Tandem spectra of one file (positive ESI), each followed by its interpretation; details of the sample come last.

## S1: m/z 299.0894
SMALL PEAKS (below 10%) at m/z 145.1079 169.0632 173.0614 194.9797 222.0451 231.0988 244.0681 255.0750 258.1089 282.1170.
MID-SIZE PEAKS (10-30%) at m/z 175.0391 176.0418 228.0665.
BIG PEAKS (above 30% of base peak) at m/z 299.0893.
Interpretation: Ion formula probably C15H16NaO5+. A better scan would help confirm this. Retention 174 s.

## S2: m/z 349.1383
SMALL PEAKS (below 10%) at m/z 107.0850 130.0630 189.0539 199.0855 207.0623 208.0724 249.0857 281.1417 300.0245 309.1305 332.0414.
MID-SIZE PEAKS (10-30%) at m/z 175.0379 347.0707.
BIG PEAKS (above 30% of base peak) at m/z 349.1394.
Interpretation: Ion formula probably C20H22NaO4+. A better scan would help confirm this. Retention 176 s.

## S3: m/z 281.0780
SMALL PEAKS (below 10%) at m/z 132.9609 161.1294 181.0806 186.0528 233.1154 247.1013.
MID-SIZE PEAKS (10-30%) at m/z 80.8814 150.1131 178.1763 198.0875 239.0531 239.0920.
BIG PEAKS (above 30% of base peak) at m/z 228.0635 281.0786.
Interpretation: Ion formula probably C15H14NaO4+. A better scan would help confirm this. Retention 177 s.

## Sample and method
Species: Citrus sinensis
MS platform: maXis 4G
Preparation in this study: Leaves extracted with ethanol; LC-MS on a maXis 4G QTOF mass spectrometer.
Run details: extract: ethanol; material: leaf; method: maXis 4G LC-MS
Title: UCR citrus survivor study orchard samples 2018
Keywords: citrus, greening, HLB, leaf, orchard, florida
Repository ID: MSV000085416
